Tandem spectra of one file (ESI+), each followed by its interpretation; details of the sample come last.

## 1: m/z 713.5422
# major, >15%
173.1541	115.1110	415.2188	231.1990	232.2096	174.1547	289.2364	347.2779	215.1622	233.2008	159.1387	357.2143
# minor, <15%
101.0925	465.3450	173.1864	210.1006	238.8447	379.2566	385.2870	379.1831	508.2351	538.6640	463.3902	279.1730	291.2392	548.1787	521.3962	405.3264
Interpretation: Best ion formula, uncertain: C37H77O12+. RT = 417 s

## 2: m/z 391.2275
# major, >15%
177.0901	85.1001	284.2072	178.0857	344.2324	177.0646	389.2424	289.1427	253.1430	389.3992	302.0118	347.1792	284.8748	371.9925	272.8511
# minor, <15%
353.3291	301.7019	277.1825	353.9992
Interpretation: [M+H]+ of C15H30N6O6; best candidate, uncertain: Hexa(methoxymethyl)melamine, COCN(COC)c1nc(N(COC)COC)nc(N(COC)COC)n1. A better scan would help confirm this. (p = 0.59). RT = 323 s.
Peak formulas, by exact mass: 85.1001 C6H13+ | 177.0901 C11H13O2+ | 178.0857 C10H12NO2+ | 284.2072 C13H26N5O2+ loss of C2H5NO4 | 347.1792 C13H25N5O6+•
Possible structures for C15H30N6O6 [M+H]+ (probability): Hexa(methoxymethyl)melamine, COCN(COC)c1nc(N(COC)COC)nc(N(COC)COC)n1 (0.59) | not listed (0.41)

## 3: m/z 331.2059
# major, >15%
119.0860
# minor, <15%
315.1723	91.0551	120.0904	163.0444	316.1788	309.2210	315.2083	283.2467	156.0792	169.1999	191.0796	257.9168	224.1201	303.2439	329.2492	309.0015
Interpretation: Tentative formulas, best first: C24H27O+ (score 0.82, explains 44%). If C24H27O+: assigned ions: 315.1723 C23H23O+, 119.0860 C9H11+, 91.0551 C7H7+. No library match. RT = 408 s

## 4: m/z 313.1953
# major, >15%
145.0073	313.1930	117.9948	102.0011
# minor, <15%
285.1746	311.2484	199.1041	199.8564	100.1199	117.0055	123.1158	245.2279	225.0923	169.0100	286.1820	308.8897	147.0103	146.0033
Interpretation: Tentative formulas, best first: C16H29N2O2S+ (score 0.13, explains 53%). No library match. RT = 417 s

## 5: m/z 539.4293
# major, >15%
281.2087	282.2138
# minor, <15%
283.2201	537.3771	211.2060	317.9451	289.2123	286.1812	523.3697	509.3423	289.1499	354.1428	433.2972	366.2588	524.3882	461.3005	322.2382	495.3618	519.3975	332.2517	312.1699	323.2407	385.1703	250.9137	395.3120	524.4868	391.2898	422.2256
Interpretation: Likely formula C15H30O3 ([2M+Na]+, ion C30H60NaO6+). This ion alone may not settle the call. (p = 0.74). RT = 414 s.
Peak formulas, by exact mass: 211.2060 C14H27O+ | 281.2087 C15H30NaO3+

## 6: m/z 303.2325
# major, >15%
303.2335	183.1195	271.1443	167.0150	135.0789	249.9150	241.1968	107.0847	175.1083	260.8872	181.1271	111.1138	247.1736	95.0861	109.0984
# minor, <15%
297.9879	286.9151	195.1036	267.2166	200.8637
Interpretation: Best ion formula, uncertain: C20H31O2+. Some main peaks are unassigned, so the spectrum may be mixed. RT = 364 s

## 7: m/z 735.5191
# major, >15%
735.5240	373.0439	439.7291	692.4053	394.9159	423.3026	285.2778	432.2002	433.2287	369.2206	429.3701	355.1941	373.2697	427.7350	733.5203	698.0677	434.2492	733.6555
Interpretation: Best ion formula, uncertain: C37H76NaO12+. This ion alone may not settle the call. RT = 420 s

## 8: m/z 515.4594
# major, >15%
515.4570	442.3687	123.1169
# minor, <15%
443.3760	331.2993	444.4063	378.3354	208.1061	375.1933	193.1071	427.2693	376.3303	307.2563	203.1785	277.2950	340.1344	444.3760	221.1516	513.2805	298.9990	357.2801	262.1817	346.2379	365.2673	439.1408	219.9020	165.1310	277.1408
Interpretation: Low-mass fragments fit 123.1169 C9H15+. Tentative formulas, best first: C33H59N2O2+ (score 0.17, explains 49%). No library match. RT = 427 s

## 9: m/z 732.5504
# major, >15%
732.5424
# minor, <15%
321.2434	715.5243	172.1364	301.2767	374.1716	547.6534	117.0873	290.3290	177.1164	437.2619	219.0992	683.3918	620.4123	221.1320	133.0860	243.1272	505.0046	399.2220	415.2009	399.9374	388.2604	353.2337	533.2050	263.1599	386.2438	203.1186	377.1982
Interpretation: Best ion formula, uncertain: C36H78NO13+. RT = 396 s

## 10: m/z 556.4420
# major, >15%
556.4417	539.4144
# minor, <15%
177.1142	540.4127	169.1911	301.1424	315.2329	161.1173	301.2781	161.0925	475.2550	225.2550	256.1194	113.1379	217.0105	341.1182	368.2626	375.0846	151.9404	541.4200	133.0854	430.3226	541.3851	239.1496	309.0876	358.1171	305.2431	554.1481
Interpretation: Best ion formula, uncertain: C28H62NO9+. (p = 0.90). RT = 397 s.
Peak formulas, by exact mass: 133.0854 C6H13O3+ | 161.1173 C8H17O3+ | 177.1142 C11H15NO+• | 239.1496 C10H23O6+ | 301.2781 C21H35N+• | 368.2626 C17H38NO7+ loss of C11H24O2 | 539.4144 C28H59O9+ loss of NH3 | 540.4127 C27H58NO9+ loss of CH4 | 556.4417 precursor

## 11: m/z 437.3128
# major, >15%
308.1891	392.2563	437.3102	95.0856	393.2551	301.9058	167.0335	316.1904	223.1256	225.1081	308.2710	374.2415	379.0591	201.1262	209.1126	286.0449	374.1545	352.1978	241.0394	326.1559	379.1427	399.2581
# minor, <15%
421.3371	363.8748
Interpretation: Neutral losses: C2H7N to 392.2563, C5H7NO3 to 308.2710. Low-mass fragments fit 95.0856 C7H11+. No formula scored well. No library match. RT = 328 s

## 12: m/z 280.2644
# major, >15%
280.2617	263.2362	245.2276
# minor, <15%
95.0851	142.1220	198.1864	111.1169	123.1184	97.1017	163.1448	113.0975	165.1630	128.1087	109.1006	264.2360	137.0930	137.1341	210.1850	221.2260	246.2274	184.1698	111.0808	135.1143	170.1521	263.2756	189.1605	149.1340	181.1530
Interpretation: Probably FA 18:2 amide, C18H33NO, as [M+H]+. (p = 0.79). RT = 405 s.
Peak formulas, by exact mass: 95.0851 C7H11+ loss of C11H23NO | 97.1017 C7H13+ loss of C11H21NO | 109.1006 C8H13+ loss of C10H21NO | 111.0808 C7H11O+ loss of C11H23N | 111.1169 C8H15+ loss of C10H19NO | 142.1220 C8H16NO+ loss of C10H18 | 165.1630 C12H21+ loss of C6H13NO | 184.1698 C11H22NO+ loss of C7H12 | 198.1864 C12H24NO+ loss of C6H10 | 210.1850 C13H24NO+ loss of C5H10 | 221.2260 C16H29+ loss of C2H5NO | 245.2276 C18H29+ loss of H2O + NH3 | 263.2362 C18H31O+ loss of NH3 | 280.2617 precursor

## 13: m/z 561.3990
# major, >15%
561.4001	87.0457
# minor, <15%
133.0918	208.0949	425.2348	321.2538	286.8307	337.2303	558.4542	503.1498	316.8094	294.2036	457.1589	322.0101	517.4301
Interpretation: Best ion formula, uncertain: C28H58NaO9+. This ion alone may not settle the call. RT = 399 s

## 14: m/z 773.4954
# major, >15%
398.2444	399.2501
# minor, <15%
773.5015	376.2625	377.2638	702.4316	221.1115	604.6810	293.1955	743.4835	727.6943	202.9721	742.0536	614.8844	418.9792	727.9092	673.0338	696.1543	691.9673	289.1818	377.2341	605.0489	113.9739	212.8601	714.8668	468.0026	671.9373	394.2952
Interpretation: Best ion formula, uncertain: C42H66N6NaO6+. This ion alone may not settle the call. (p = 0.66). RT = 298 s.
Peak formulas, by exact mass: 743.4835 C41H64N6NaO5+ loss of CH2O | 773.5015 precursor

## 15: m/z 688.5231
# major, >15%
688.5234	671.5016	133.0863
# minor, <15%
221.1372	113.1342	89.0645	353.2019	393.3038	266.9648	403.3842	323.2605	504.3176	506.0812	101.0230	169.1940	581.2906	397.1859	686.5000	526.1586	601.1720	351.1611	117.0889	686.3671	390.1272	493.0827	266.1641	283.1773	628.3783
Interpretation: Low-mass fragments fit 169.1940 C12H25+, 133.0863 C6H13O3+, 101.0230 C4H5O3+. No formula scored well. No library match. RT = 396 s

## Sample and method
Species: Homo sapiens
Mass spectrometer: maXis
Study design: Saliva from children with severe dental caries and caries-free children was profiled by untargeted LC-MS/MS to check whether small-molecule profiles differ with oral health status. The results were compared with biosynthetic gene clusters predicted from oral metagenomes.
Sample metadata: material: saliva; clinical group: healthy, caries free; dentition stage: Mixed; method: C18 reverse phase, ESI positive, maXis; extract: methanol-water (4:1)
Data set: Children Saliva
